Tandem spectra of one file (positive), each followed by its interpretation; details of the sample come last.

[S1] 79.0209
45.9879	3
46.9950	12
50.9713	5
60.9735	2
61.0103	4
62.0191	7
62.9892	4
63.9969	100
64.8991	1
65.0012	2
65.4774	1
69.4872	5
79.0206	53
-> Tentative composition C2H7OS+. This scan alone may not settle the call. Estimated probability 0.89. Retention 11.5 min.
Chance of each structure for C2H6OS [M+H]+: Dimethyl sulfoxide, C[S+](C)[O-]: 0.15; 2-Mercaptoethanol, OCCS: 0.06; methylsulfanyloxymethane, COSC: 0.04; C=S(C)O: 0.03; 1-sulfanylethanol, CC(O)S: 0.03; other: 0.69

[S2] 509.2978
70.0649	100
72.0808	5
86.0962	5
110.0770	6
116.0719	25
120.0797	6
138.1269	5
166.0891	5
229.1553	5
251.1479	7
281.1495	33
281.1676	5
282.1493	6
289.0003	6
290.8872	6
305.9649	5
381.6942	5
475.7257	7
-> Ion C25H41N4O7+, likely [M+H]+ of C25H40N4O7; structure open. This scan alone may not settle the call. Estimated probability 0.86. Retention 11.6 min.

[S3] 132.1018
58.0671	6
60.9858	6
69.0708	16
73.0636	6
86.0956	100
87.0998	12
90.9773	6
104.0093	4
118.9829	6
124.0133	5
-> Tentatively Leucine, CC(C)CC(N)C(=O)O or a related isomer (C6H13NO2, [M+H]+). This scan alone may not settle the call. Estimated probability 0.58. Retention 11.6 min.
Chance of each structure for C6H13NO2 [M+H]+: Leucine, CC(C)CC(N)C(=O)O: 0.58; Isoleucine, CCC(C)C(N)C(=O)O: 0.11; other: 0.31

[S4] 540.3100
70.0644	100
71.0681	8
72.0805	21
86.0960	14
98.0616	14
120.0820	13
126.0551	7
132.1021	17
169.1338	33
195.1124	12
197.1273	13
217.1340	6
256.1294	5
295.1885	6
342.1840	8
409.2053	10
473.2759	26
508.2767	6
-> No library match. No confident formula. By mass alone: 169.1338 C9H17N2O+, 132.1021 C6H14NO2+, 86.0960 C5H12N+, 72.0805 C4H10N+, 70.0644 C4H8N+. Often a marker: 70.0644 (proline immonium); isomers are possible. Retention 11.6 min.

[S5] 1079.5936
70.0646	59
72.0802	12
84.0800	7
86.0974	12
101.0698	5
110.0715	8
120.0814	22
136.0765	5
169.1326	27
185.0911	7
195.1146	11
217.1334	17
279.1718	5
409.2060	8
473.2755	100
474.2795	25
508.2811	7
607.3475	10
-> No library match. No confident formula. By mass alone: 136.0765 C8H10NO+, 120.0814 C8H10N+, 110.0715 C5H8N3+, 72.0802 C4H10N+, 70.0646 C4H8N+. Often a marker: 120.0814 (phenylalanine immonium), 70.0646 (proline immonium); isomers are possible. Retention 11.6 min.

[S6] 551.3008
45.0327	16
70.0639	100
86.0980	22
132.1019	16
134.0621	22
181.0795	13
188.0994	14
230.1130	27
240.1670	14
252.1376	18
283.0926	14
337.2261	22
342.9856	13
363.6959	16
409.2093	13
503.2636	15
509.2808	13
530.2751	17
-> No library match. No confident formula. By mass alone: 132.1019 C6H14NO2+, 45.0327 C2H5O+. Retention 11.6 min.

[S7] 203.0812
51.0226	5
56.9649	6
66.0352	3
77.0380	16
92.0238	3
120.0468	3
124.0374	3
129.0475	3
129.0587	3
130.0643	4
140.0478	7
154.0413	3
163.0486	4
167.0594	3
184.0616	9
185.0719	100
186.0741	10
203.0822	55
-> [M+H]+ of C11H10N2O2, probably Vasicinone, O=c1c2ccccc2nc2n1CCC2O. This scan alone may not settle the call. Estimated probability 0.83. Retention 11.7 min.
Chance of each structure for C11H10N2O2 [M+H]+: Vasicinone, O=c1c2ccccc2nc2n1CCC2O: 0.83; other: 0.17

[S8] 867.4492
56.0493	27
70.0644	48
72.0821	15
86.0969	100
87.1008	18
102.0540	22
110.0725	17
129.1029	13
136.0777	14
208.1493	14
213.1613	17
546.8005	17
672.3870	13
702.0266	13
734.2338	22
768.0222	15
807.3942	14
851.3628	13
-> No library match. No confident formula. By mass alone: 129.1029 C6H13N2O+, 86.0969 C5H12N+, 56.0493 C3H6N+. Often a marker: 86.0969 (leucine or isoleucine immonium); isomers are possible. Retention 11.7 min.

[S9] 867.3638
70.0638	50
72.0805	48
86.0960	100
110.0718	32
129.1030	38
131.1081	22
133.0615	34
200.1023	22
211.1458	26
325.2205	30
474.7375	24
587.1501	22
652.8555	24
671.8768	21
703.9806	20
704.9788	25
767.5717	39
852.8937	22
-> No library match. No confident formula. By mass alone: 129.1030 C6H13N2O+, 86.0960 C5H12N+, 72.0805 C4H10N+. Often a marker: 86.0960 (leucine or isoleucine immonium); isomers are possible. Retention 11.7 min.

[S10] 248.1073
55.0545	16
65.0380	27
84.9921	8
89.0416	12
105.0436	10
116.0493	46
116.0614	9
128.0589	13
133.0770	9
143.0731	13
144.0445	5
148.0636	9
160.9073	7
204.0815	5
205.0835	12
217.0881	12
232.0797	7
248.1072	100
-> Fragments: 116.0493 C8H6N+, 65.0380 C5H5+. Tentative composition C17H14NO+. Estimated probability 0.64. Retention 11.7 min.
Chance of each structure for C17H14NO [M]+: 1-phenyl-2-quinolin-1-ium-1-ylethanone, O=C(C[n+]1cccc2ccccc21)c1ccccc1: 0.28; other: 0.72

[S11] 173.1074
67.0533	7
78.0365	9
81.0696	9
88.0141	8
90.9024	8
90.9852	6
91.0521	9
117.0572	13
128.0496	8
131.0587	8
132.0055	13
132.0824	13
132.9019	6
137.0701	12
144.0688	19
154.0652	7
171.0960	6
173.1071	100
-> Main product ions: 128.0496 C9H6N+, 81.0696 C6H9+. Tentative composition C11H13N2+. Retention 11.8 min.

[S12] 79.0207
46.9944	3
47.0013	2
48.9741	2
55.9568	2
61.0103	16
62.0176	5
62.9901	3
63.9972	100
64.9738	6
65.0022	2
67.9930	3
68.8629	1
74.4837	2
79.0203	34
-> [M+H]+ of C2H6OS, probably Dimethyl sulfoxide, C[S+](C)[O-]. Estimated probability 0.78. Retention 11.8 min.
Chance of each structure for C2H6OS [M+H]+: Dimethyl sulfoxide, C[S+](C)[O-]: 0.78; other: 0.22

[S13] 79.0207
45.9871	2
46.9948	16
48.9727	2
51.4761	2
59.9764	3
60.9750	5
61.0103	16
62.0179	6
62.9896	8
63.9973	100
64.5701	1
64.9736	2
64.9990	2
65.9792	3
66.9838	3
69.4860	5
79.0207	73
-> Peaks explained: 62.9896 CH3OS+, 61.0103 C2H5S+, 46.9948 CH3S+. [M+H]+ of C2H6OS, probably Dimethyl sulfoxide, C[S+](C)[O-]. Estimated probability 0.78. Retention 11.8 min.
Chance of each structure for C2H6OS [M+H]+: Dimethyl sulfoxide, C[S+](C)[O-]: 0.78; other: 0.22

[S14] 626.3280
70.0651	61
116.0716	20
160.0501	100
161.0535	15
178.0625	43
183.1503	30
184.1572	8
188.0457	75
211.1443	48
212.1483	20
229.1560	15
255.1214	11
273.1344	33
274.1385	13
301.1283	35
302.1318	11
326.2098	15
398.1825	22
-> Ion C31H44N7O7+, likely [M+H]+ of C31H43N7O7; structure open. This scan alone may not settle the call. Estimated probability 0.77. Retention 11.8 min.

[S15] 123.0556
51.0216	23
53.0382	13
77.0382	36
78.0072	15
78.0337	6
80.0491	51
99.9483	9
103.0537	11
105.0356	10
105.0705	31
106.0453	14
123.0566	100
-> The ion is C6H7N2O+. This scan alone may not settle the call. Retention 11.8 min.

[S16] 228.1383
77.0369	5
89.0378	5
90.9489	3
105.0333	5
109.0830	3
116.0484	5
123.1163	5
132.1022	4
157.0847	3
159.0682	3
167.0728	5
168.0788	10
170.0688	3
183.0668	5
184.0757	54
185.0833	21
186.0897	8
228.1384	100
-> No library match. Candidate ion formulas, none certain: C15H18NO+ (46% of fragment height). Top candidate: [M+H]+ of C15H17NO. Assuming C15H18NO+: main product ions: 184.0757 C12H10NO+, 89.0378 C7H5+. Retention 11.9 min.

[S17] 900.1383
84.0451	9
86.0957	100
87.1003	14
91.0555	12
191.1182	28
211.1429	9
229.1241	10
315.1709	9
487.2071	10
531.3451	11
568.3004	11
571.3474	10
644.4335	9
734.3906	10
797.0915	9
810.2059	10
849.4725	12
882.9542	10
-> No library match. No confident formula. By mass alone: 86.0957 C5H12N+, 84.0451 C4H6NO+. Often a marker: 86.0957 (leucine or isoleucine immonium); isomers are possible. Retention 11.9 min.

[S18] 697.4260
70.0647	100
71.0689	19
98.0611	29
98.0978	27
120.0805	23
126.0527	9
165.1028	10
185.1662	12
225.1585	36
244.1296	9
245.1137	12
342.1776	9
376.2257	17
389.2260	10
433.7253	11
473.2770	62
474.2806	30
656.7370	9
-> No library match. No confident formula. By mass alone: 165.1028 C9H13N2O+, 120.0805 C8H10N+, 70.0647 C4H8N+. Often a marker: 120.0805 (phenylalanine immonium), 70.0647 (proline immonium); isomers are possible. Retention 11.9 min.

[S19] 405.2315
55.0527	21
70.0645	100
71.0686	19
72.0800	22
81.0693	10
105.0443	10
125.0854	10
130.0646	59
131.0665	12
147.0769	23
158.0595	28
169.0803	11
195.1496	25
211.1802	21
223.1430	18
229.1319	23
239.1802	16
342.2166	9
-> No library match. No confident formula. By mass alone: 147.0769 C5H11N2O3+, 130.0646 C9H8N+, 105.0443 C6H5N2+, 81.0693 C6H9+, 70.0645 C4H8N+. Often a marker: 130.0646 (indole methylene), 70.0645 (proline immonium); isomers are possible. Retention 11.9 min.

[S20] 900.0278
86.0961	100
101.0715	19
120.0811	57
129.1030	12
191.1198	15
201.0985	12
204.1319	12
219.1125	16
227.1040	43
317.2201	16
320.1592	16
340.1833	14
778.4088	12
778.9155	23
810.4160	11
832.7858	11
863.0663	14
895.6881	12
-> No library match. No confident formula. By mass alone: 129.1030 C6H13N2O+, 120.0811 C8H10N+, 101.0715 C4H9N2O+, 86.0961 C5H12N+. Often a marker: 120.0811 (phenylalanine immonium), 86.0961 (leucine or isoleucine immonium); isomers are possible. Retention 12.0 min.

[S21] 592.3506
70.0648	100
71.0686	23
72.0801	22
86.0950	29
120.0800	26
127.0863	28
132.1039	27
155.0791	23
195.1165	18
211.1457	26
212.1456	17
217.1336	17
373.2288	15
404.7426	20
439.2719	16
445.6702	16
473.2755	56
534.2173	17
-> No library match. No confident formula. By mass alone: 72.0801 C4H10N+, 70.0648 C4H8N+. Often a marker: 70.0648 (proline immonium); isomers are possible. Retention 12.0 min.

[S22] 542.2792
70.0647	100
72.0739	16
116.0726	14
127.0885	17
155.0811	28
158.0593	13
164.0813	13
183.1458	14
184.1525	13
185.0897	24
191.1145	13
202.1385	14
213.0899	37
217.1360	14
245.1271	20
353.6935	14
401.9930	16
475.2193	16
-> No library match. No confident formula. By mass alone: 70.0647 C4H8N+. Often a marker: 70.0647 (proline immonium); isomers are possible. Retention 12.0 min.

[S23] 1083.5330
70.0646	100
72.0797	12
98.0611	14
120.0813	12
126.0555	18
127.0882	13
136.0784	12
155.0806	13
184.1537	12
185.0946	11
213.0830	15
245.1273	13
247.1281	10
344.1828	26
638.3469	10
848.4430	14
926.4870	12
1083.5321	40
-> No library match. No confident formula. By mass alone: 126.0555 C6H8NO2+, 120.0813 C8H10N+, 70.0646 C4H8N+. Often a marker: 70.0646 (proline immonium); isomers are possible. Retention 12.1 min.

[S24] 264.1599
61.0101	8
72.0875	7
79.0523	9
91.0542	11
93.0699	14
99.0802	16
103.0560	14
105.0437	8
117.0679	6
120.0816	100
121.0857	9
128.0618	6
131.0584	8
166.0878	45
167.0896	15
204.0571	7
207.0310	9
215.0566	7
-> Main product ions: 120.0816 C8H10N+, 99.0802 C6H11O+, 93.0699 C7H9+. Tentatively Phe-C6:0, CCCCCC(=O)NC(Cc1ccccc1)C(=O)O or a related isomer (C15H21NO3, [M+H]+). Estimated probability 0.58. Retention 12.1 min.
Chance of each structure for C15H21NO3 [M+H]+: Phe-C6:0, CCCCCC(=O)NC(Cc1ccccc1)C(=O)O: 0.21; 2-(4-methylpentanoylamino)-3-phenylpropanoic acid, CC(C)CCC(=O)NC(Cc1ccccc1)C(=O)O: 0.13; other: 0.66

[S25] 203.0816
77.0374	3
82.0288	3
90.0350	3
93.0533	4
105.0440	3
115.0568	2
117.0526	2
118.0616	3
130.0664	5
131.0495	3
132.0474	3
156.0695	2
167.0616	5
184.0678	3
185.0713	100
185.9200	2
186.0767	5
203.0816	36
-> [M+H]+ of C11H10N2O2, probably Vasicinone, O=c1c2ccccc2nc2n1CCC2O. Class: Diazanaphthalenes. This scan alone may not settle the call. Estimated probability 0.81. Retention 12.1 min.
Chance of each structure for C11H10N2O2 [M+H]+: Vasicinone, O=c1c2ccccc2nc2n1CCC2O: 0.81; other: 0.19

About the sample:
Source: Pseudomonas aeruginosa
Mass spectrometer: timsTOF Pro
Preparation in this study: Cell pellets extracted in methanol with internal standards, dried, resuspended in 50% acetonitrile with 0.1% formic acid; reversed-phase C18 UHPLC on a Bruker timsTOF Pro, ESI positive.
Run details: method: reversed-phase C18 LC-MS, ESI positive, timsTOF Pro; material: bacterial cell pellet; strain: isolate Psae1439; medium: LB medium; time: grown to OD600 about 2; extract: methanol
Title: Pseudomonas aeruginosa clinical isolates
Keywords: Pseudomonas aeruginosa
